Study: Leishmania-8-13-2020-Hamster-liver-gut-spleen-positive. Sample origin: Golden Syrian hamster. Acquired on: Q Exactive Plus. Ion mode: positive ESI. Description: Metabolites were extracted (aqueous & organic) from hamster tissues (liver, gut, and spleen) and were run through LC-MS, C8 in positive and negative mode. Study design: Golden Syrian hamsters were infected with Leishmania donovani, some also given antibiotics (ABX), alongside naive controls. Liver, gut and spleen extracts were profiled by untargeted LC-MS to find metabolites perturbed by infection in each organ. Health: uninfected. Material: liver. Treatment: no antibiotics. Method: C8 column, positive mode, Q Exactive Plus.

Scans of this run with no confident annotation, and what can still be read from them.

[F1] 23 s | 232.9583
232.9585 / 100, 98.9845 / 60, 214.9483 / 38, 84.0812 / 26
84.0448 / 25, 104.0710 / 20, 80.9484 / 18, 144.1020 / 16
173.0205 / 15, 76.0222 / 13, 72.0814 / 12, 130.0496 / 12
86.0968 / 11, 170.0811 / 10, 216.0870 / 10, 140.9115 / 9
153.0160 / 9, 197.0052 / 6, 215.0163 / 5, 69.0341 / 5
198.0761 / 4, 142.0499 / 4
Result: Mass differences fit H2O to 214.9483.

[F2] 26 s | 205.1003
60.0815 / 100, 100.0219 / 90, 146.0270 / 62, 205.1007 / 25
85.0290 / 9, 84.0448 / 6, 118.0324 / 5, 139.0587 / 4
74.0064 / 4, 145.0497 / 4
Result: Best ion formula, uncertain: C8H17N2O2S+. Class: Carboxylic acids and derivatives. Estimated probability 0.69.
Chance of each structure for C8H17N2O2S [M]+: C[N+](C)(C)CC1NC(C(=O)O)CS1 (in silico) (0.17) | something else (0.83)
Peaks: 60.0815 C3H10N+ | 84.0448 C4H6NO+ | 85.0290 C4H5O2+ | 100.0219 C4H6NS+ | 118.0324 C4H8NOS+ (loss of C4H9NO) | 146.0270 C5H8NO2S+ (loss of C3H9N) | 205.1007 C8H17N2O2S+ (precursor)

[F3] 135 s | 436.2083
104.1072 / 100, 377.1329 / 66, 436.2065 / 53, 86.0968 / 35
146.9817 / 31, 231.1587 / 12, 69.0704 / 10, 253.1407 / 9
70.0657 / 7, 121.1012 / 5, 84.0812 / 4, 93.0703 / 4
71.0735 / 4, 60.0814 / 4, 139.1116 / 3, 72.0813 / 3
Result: A weak lead: LPC 9:0;O, C17H36NO8P, [M+Na]+. Estimated probability 0.90.
Peaks: 69.0704 C5H9+ | 70.0657 C4H8N+ | 84.0812 C5H10N+ | 86.0968 C5H12N+ | 93.0703 C7H9+ | 104.1072 C5H14NO+ | 121.1012 C9H13+ | 146.9817 C2H5NaO4P+ | 231.1587 C12H23O4+ | 253.1407 C12H22NaO4+ | 377.1329 C14H27NaO8P+ (loss of C3H9N) | 436.2065 C17H36NNaO8P+ (precursor)

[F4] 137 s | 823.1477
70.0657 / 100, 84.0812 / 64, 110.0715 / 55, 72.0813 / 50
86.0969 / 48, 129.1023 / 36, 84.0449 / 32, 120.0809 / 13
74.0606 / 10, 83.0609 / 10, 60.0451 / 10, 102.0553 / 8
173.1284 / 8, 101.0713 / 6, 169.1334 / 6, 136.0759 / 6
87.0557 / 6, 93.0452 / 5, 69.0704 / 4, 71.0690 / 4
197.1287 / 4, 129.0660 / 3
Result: By mass alone: 120.0809 C8H10N+, 110.0715 C5H8N3+, 102.0553 C4H8NO2+, 101.0713 C4H9N2O+, 93.0452 C5H5N2+, 87.0557 C3H7N2O+, 86.0969 C5H12N+, 84.0812 C5H10N+, 84.0449 C4H6NO+, 83.0609 C4H7N2+, 74.0606 C3H8NO+, 72.0813 C4H10N+, 70.0657 C4H8N+, 60.0451 C2H6NO+.

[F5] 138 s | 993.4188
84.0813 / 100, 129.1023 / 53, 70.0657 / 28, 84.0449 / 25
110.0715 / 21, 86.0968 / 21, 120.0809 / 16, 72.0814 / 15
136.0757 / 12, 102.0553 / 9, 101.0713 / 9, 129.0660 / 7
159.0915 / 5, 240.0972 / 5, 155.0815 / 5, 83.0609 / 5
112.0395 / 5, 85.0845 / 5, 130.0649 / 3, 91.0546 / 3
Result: By mass alone: 129.0660 C5H9N2O2+, 120.0809 C8H10N+, 110.0715 C5H8N3+, 102.0553 C4H8NO2+, 101.0713 C4H9N2O+, 86.0968 C5H12N+, 84.0813 C5H10N+, 84.0449 C4H6NO+, 72.0814 C4H10N+, 70.0657 C4H8N+.

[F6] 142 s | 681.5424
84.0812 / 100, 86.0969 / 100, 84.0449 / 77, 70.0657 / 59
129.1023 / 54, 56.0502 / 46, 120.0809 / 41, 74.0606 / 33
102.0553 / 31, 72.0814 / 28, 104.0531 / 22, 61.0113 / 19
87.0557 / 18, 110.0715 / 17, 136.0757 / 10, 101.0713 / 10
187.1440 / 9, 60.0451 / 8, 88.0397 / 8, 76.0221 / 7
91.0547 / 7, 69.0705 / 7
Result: By mass alone: 120.0809 C8H10N+, 110.0715 C5H8N3+, 102.0553 C4H8NO2+, 101.0713 C4H9N2O+, 91.0547 C7H7+, 88.0397 C3H6NO2+, 87.0557 C3H7N2O+, 86.0969 C5H12N+, 84.0812 C5H10N+, 84.0449 C4H6NO+, 74.0606 C3H8NO+, 72.0814 C4H10N+, 70.0657 C4H8N+, 69.0705 C5H9+, 60.0451 C2H6NO+, 56.0502 C3H6N+.

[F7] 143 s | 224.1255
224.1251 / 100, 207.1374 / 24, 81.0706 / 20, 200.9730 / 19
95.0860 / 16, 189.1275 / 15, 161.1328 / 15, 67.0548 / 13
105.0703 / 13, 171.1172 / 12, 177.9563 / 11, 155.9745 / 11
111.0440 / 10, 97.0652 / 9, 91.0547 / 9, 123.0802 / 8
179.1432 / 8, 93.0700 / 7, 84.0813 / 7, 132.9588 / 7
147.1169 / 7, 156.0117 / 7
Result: The ion is C10H19NNaO3+. This ion alone may not settle the call.

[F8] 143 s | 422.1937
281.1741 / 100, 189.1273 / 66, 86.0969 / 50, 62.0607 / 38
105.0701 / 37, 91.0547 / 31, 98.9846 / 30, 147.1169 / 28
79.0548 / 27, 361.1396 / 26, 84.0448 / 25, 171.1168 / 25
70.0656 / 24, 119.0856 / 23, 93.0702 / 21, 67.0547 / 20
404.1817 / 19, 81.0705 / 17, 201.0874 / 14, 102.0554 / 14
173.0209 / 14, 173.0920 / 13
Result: By mass alone: 173.0920 C7H13N2O3+, 171.1168 C13H15+, 147.1169 C11H15+, 119.0856 C9H11+, 105.0701 C8H9+, 102.0554 C4H8NO2+, 93.0702 C7H9+, 91.0547 C7H7+, 86.0969 C5H12N+, 84.0448 C4H6NO+, 81.0705 C6H9+, 79.0548 C6H7+, 70.0656 C4H8N+, 67.0547 C5H7+, 62.0607 C2H8NO+.

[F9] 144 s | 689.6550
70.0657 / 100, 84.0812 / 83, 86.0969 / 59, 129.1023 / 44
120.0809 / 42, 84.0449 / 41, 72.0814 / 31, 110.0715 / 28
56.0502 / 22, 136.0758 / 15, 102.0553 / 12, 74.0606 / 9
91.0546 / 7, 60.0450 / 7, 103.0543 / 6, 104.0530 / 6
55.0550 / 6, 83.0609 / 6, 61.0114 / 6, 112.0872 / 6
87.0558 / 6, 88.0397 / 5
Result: Formula candidates: C44H85N2O3+, score 0.31. By mass alone: 120.0809 C8H10N+, 112.0872 C5H10N3+, 110.0715 C5H8N3+, 103.0543 C8H7+, 102.0553 C4H8NO2+, 91.0546 C7H7+, 88.0397 C3H6NO2+, 87.0558 C3H7N2O+, 86.0969 C5H12N+, 84.0812 C5H10N+, 84.0449 C4H6NO+, 83.0609 C4H7N2+, 74.0606 C3H8NO+, 72.0814 C4H10N+, 70.0657 C4H8N+, 60.0450 C2H6NO+, 56.0502 C3H6N+, 55.0550 C4H7+.

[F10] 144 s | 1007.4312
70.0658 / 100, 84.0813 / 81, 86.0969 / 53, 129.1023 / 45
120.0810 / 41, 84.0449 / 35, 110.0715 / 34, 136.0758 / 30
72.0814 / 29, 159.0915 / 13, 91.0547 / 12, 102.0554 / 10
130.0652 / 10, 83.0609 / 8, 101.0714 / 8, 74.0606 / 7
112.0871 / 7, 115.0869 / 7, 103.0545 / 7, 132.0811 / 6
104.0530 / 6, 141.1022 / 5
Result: By mass alone: 159.0915 C10H11N2+, 132.0811 C9H10N+, 130.0652 C9H8N+, 120.0810 C8H10N+, 115.0869 C5H11N2O+, 112.0871 C5H10N3+, 110.0715 C5H8N3+, 103.0545 C8H7+, 102.0554 C4H8NO2+, 101.0714 C4H9N2O+, 91.0547 C7H7+, 86.0969 C5H12N+, 84.0813 C5H10N+, 84.0449 C4H6NO+, 83.0609 C4H7N2+, 74.0606 C3H8NO+, 72.0814 C4H10N+, 70.0658 C4H8N+.

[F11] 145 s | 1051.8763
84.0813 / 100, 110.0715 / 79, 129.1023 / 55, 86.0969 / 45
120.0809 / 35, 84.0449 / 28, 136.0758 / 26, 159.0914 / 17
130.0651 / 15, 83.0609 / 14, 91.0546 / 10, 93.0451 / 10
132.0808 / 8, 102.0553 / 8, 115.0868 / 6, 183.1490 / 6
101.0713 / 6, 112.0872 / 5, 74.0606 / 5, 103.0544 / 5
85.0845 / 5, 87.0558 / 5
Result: By mass alone: 159.0914 C10H11N2+, 132.0808 C9H10N+, 130.0651 C9H8N+, 120.0809 C8H10N+, 115.0868 C5H11N2O+, 112.0872 C5H10N3+, 110.0715 C5H8N3+, 103.0544 C8H7+, 102.0553 C4H8NO2+, 101.0713 C4H9N2O+, 93.0451 C5H5N2+, 91.0546 C7H7+, 86.0969 C5H12N+, 84.0813 C5H10N+, 84.0449 C4H6NO+, 83.0609 C4H7N2+, 74.0606 C3H8NO+.

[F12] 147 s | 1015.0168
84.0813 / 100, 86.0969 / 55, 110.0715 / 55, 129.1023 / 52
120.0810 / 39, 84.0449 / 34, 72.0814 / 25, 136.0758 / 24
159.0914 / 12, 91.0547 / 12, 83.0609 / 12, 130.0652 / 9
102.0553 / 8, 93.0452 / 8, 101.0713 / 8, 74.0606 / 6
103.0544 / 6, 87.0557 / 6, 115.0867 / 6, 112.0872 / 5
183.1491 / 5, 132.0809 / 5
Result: By mass alone: 159.0914 C10H11N2+, 132.0809 C9H10N+, 130.0652 C9H8N+, 120.0810 C8H10N+, 115.0867 C5H11N2O+, 112.0872 C5H10N3+, 110.0715 C5H8N3+, 103.0544 C8H7+, 102.0553 C4H8NO2+, 101.0713 C4H9N2O+, 93.0452 C5H5N2+, 91.0547 C7H7+, 87.0557 C3H7N2O+, 86.0969 C5H12N+, 84.0813 C5H10N+, 84.0449 C4H6NO+, 83.0609 C4H7N2+, 74.0606 C3H8NO+, 72.0814 C4H10N+.

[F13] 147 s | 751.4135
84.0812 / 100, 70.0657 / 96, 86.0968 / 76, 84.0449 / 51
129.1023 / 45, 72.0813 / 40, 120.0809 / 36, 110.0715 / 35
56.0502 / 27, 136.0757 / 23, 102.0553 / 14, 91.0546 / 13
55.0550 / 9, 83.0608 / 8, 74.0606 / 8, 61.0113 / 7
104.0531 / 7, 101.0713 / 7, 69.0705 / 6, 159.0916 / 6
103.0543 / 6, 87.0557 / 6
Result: By mass alone: 159.0916 C10H11N2+, 120.0809 C8H10N+, 110.0715 C5H8N3+, 103.0543 C8H7+, 102.0553 C4H8NO2+, 101.0713 C4H9N2O+, 91.0546 C7H7+, 87.0557 C3H7N2O+, 86.0968 C5H12N+, 84.0812 C5H10N+, 84.0449 C4H6NO+, 83.0608 C4H7N2+, 74.0606 C3H8NO+, 72.0813 C4H10N+, 70.0657 C4H8N+, 69.0705 C5H9+, 56.0502 C3H6N+, 55.0550 C4H7+.

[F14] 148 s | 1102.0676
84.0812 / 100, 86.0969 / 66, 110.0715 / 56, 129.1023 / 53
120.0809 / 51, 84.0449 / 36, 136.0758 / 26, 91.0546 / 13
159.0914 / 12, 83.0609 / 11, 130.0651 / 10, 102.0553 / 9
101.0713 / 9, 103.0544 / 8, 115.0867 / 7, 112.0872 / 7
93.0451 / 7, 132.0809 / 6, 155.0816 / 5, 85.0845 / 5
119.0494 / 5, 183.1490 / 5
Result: By mass alone: 159.0914 C10H11N2+, 132.0809 C9H10N+, 130.0651 C9H8N+, 120.0809 C8H10N+, 115.0867 C5H11N2O+, 112.0872 C5H10N3+, 110.0715 C5H8N3+, 103.0544 C8H7+, 102.0553 C4H8NO2+, 101.0713 C4H9N2O+, 93.0451 C5H5N2+, 91.0546 C7H7+, 86.0969 C5H12N+, 84.0812 C5H10N+, 84.0449 C4H6NO+, 83.0609 C4H7N2+.

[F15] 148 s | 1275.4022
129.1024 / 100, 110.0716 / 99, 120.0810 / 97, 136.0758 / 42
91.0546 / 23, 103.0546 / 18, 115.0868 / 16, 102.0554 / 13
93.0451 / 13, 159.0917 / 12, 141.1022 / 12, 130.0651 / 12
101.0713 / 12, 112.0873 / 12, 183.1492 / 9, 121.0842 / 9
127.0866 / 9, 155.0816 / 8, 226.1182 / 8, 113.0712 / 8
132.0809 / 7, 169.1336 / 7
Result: By mass alone: 159.0917 C10H11N2+, 132.0809 C9H10N+, 130.0651 C9H8N+, 120.0810 C8H10N+, 115.0868 C5H11N2O+, 113.0712 C5H9N2O+, 112.0873 C5H10N3+, 110.0716 C5H8N3+, 103.0546 C8H7+, 102.0554 C4H8NO2+, 101.0713 C4H9N2O+, 93.0451 C5H5N2+, 91.0546 C7H7+.

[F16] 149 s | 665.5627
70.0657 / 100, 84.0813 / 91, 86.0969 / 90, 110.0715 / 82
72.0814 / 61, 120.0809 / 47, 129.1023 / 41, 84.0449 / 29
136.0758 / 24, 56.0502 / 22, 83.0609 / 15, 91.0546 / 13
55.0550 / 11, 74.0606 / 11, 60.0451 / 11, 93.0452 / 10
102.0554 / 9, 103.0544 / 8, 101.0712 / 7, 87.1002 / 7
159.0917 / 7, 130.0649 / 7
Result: By mass alone: 159.0917 C10H11N2+, 130.0649 C9H8N+, 120.0809 C8H10N+, 110.0715 C5H8N3+, 103.0544 C8H7+, 102.0554 C4H8NO2+, 101.0712 C4H9N2O+, 93.0452 C5H5N2+, 91.0546 C7H7+, 86.0969 C5H12N+, 84.0813 C5H10N+, 84.0449 C4H6NO+, 83.0609 C4H7N2+, 74.0606 C3H8NO+, 72.0814 C4H10N+, 70.0657 C4H8N+, 60.0451 C2H6NO+, 56.0502 C3H6N+, 55.0550 C4H7+.

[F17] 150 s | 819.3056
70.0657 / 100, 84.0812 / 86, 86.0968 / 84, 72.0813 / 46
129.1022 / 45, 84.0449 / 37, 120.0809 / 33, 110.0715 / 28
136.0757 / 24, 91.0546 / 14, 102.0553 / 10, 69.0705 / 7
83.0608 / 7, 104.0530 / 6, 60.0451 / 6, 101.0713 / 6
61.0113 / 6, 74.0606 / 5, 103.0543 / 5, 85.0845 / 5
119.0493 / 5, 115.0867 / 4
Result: By mass alone: 120.0809 C8H10N+, 110.0715 C5H8N3+, 103.0543 C8H7+, 102.0553 C4H8NO2+, 101.0713 C4H9N2O+, 91.0546 C7H7+, 86.0968 C5H12N+, 84.0812 C5H10N+, 84.0449 C4H6NO+, 83.0608 C4H7N2+, 74.0606 C3H8NO+, 72.0813 C4H10N+, 70.0657 C4H8N+, 69.0705 C5H9+, 60.0451 C2H6NO+.

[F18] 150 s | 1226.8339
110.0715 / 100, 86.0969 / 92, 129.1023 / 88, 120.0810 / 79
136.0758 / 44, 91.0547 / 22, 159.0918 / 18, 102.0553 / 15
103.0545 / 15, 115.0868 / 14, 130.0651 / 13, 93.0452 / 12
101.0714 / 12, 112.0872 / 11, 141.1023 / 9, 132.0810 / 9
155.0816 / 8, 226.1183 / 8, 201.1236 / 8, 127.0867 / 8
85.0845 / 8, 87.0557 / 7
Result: By mass alone: 159.0918 C10H11N2+, 132.0810 C9H10N+, 130.0651 C9H8N+, 120.0810 C8H10N+, 115.0868 C5H11N2O+, 112.0872 C5H10N3+, 110.0715 C5H8N3+, 103.0545 C8H7+, 102.0553 C4H8NO2+, 101.0714 C4H9N2O+, 93.0452 C5H5N2+, 91.0547 C7H7+, 87.0557 C3H7N2O+, 86.0969 C5H12N+.

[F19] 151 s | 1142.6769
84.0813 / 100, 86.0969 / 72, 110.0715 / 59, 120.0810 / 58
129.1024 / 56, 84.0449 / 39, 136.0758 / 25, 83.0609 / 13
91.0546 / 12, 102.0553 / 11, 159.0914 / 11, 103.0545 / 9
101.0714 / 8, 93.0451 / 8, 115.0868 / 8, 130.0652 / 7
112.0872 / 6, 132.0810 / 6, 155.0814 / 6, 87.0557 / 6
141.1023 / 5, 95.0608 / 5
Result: By mass alone: 159.0914 C10H11N2+, 132.0810 C9H10N+, 130.0652 C9H8N+, 120.0810 C8H10N+, 115.0868 C5H11N2O+, 112.0872 C5H10N3+, 110.0715 C5H8N3+, 103.0545 C8H7+, 102.0553 C4H8NO2+, 101.0714 C4H9N2O+, 95.0608 C5H7N2+, 93.0451 C5H5N2+, 91.0546 C7H7+, 87.0557 C3H7N2O+, 86.0969 C5H12N+, 84.0813 C5H10N+, 84.0449 C4H6NO+, 83.0609 C4H7N2+.

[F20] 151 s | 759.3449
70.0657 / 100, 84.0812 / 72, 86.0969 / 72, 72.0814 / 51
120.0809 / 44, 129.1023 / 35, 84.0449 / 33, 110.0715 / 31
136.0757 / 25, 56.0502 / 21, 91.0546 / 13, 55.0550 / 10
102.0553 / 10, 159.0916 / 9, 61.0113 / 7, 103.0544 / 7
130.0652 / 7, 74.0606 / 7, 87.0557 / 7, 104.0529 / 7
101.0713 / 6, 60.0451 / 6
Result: By mass alone: 159.0916 C10H11N2+, 130.0652 C9H8N+, 120.0809 C8H10N+, 110.0715 C5H8N3+, 103.0544 C8H7+, 102.0553 C4H8NO2+, 101.0713 C4H9N2O+, 91.0546 C7H7+, 87.0557 C3H7N2O+, 86.0969 C5H12N+, 84.0812 C5H10N+, 84.0449 C4H6NO+, 74.0606 C3H8NO+, 72.0814 C4H10N+, 70.0657 C4H8N+, 60.0451 C2H6NO+, 56.0502 C3H6N+, 55.0550 C4H7+.

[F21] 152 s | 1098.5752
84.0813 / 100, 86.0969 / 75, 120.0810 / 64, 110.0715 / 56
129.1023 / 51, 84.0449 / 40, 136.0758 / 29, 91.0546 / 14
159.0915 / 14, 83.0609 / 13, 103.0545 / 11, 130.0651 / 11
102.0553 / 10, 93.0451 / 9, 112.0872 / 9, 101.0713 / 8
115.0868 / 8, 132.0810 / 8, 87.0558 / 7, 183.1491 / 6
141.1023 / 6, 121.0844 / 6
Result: By mass alone: 159.0915 C10H11N2+, 132.0810 C9H10N+, 130.0651 C9H8N+, 120.0810 C8H10N+, 115.0868 C5H11N2O+, 112.0872 C5H10N3+, 110.0715 C5H8N3+, 103.0545 C8H7+, 102.0553 C4H8NO2+, 101.0713 C4H9N2O+, 93.0451 C5H5N2+, 91.0546 C7H7+, 87.0558 C3H7N2O+, 86.0969 C5H12N+, 84.0813 C5H10N+, 84.0449 C4H6NO+, 83.0609 C4H7N2+.

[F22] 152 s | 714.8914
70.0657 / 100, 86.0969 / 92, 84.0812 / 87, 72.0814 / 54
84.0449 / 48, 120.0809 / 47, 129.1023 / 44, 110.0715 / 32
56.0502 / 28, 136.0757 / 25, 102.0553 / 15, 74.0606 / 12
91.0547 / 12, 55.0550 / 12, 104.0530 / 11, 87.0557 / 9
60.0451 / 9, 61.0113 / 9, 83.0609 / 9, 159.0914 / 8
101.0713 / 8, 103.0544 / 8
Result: By mass alone: 159.0914 C10H11N2+, 120.0809 C8H10N+, 110.0715 C5H8N3+, 103.0544 C8H7+, 102.0553 C4H8NO2+, 101.0713 C4H9N2O+, 91.0547 C7H7+, 87.0557 C3H7N2O+, 86.0969 C5H12N+, 84.0812 C5H10N+, 84.0449 C4H6NO+, 83.0609 C4H7N2+, 74.0606 C3H8NO+, 72.0814 C4H10N+, 70.0657 C4H8N+, 60.0451 C2H6NO+, 56.0502 C3H6N+, 55.0550 C4H7+.
